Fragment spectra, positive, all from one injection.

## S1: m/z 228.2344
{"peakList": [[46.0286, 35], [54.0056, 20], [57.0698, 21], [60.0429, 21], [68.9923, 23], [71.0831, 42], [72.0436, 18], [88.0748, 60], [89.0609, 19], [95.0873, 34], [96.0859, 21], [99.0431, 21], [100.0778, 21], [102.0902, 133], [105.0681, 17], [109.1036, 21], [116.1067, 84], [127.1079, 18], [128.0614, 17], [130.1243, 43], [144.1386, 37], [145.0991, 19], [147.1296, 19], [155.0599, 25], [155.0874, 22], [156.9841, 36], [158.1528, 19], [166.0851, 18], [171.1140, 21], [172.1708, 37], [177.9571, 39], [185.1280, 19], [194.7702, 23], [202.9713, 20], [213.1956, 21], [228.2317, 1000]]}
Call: Likely formula C14H29NO ([M+H]+, ion C14H30NO+). RT 10.4 min.

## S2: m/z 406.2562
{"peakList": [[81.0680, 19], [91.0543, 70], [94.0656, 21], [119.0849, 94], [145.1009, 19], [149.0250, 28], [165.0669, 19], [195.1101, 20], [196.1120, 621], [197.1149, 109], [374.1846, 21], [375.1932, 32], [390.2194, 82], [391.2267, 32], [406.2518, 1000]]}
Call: [M+H]+ of C30H31N, probably diAMS, CC(C)(c1ccccc1)c1ccc(Nc2ccc(C(C)(C)c3ccccc3)cc2)cc1. RT 10.5 min.
Structure candidates for C30H31N [M+H]+, most likely first: diAMS, CC(C)(c1ccccc1)c1ccc(Nc2ccc(C(C)(C)c3ccccc3)cc2)cc1 0.80; not listed 0.20
Peaks: m/z 91.0543 C7H7+; m/z 119.0849 C9H11+; m/z 196.1120 C14H14N+; m/z 390.2194 C29H28N+ loss of CH4; m/z 406.2518 C30H32N+ (precursor)

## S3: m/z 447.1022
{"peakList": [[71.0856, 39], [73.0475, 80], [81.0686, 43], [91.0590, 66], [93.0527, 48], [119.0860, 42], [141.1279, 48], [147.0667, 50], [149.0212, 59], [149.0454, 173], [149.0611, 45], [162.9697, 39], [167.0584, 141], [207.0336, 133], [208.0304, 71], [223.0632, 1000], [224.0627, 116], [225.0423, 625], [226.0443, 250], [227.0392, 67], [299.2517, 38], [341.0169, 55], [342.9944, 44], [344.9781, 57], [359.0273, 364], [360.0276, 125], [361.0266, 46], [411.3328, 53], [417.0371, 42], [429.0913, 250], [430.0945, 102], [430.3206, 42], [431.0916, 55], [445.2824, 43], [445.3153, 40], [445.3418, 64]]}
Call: Likely siloxane background ion. RT 10.5 min.

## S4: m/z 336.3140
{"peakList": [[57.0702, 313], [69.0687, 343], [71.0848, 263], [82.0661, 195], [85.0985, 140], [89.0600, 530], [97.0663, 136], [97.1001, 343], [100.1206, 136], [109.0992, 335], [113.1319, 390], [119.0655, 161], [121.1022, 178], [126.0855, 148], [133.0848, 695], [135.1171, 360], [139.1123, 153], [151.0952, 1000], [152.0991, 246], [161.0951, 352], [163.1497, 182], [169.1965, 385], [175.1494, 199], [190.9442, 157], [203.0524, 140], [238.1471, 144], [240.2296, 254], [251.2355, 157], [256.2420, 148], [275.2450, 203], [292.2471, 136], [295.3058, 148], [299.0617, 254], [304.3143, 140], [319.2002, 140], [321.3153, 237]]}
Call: Best ion formula, uncertain: C18H42NO4+. RT 10.5 min.

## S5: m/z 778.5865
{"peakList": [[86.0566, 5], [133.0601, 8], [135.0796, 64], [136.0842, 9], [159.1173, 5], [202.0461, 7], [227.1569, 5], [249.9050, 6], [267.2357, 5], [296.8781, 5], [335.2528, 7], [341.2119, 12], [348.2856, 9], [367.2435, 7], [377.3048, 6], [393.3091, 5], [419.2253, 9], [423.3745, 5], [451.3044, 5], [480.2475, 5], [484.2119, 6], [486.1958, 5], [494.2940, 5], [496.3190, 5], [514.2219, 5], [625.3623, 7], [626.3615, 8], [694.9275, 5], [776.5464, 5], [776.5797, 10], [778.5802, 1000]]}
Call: Likely the lipid HexCer 37:2;O3 (C43H81NO9, [M+Na]+). This ion alone may not settle the call. RT 10.2 min.
Peaks: m/z 135.0796 C9H11O+; m/z 159.1173 C12H15+; m/z 341.2119 C22H29O3+; m/z 348.2856 C20H39NNaO2+; m/z 778.5802 C43H81NNaO9+ (precursor)

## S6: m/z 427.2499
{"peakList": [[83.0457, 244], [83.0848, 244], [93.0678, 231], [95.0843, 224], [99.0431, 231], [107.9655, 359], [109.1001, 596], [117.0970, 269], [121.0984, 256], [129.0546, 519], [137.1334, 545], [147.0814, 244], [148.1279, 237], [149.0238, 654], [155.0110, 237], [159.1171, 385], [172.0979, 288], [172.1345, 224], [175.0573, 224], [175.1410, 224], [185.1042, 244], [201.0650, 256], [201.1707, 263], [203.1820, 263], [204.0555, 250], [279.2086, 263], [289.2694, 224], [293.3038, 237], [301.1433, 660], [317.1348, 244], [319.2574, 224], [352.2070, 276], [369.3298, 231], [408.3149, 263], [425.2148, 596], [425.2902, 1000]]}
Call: Fragments with one fitting formula: 159.1171 C12H15+, 137.1334 C10H17+, 83.0848 C6H11+. No formula scored well. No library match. RT 10.2 min.

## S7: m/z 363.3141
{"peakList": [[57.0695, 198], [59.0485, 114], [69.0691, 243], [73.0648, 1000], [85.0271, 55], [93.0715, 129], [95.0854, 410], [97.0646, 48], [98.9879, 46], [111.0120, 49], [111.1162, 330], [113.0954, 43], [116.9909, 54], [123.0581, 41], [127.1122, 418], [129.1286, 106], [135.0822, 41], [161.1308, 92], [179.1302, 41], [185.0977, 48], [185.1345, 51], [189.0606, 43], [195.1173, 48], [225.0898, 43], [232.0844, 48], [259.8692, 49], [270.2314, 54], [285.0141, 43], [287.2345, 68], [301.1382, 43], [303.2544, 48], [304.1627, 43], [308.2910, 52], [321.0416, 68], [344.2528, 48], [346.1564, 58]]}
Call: Best ion formula, uncertain: C20H43O5+. RT 10.4 min.
Structure candidates for C20H42O5 [M+H]+, most likely first: 3-[4-(1,1-dimethoxypropyl)dodecoxy]propane-1,2-diol, CCCCCCCCC(CCCOCC(O)CO)C(CC)(OC)OC 0.20; 3-[3-(1,1-diethoxyethyl)undecoxy]propane-1,2-diol, CCCCCCCCC(CCOCC(O)CO)C(C)(OCC)OCC 0.06; 3,6,9,12-Tetraoxatetracosan-1-ol, CCCCCCCCCCCCOCCOCCOCCOCCO 0.06; 6-[4-[4-(6-hydroxyhexoxy)butoxy]butoxy]hexan-1-ol, OCCCCCCOCCCCOCCCCOCCCCCCO 0.05; not listed 0.63
Peaks: m/z 57.0695 C4H9+; m/z 59.0485 C3H7O+; m/z 69.0691 C5H9+; m/z 73.0648 C4H9O+; m/z 95.0854 C7H11+; m/z 97.0646 C6H9O+; m/z 111.1162 C8H15+; m/z 113.0954 C7H13O+; m/z 127.1122 C8H15O+; m/z 303.2544 C17H35O4+ loss of C3H8O

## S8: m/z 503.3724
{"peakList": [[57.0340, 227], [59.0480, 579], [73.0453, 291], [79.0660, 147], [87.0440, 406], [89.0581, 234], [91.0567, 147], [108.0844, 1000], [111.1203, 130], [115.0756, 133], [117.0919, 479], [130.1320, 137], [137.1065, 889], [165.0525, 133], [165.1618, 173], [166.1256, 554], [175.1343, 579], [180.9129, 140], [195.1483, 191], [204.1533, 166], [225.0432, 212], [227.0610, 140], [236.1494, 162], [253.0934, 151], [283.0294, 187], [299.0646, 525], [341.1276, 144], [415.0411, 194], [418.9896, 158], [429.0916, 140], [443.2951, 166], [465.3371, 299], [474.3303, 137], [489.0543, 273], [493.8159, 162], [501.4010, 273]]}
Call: Fragments with one fitting formula: 137.1065 C8H13N2+, 117.0919 C6H13O2+, 87.0440 C4H7O2+, 59.0480 C3H7O+, 57.0340 C3H5O+. No formula scored well. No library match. RT 10.4 min.

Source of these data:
Mass spectrometer: Xevo G2 Q-Tof
Run type: medium control
Project: Stachybotrys at
Keywords: spirolactans
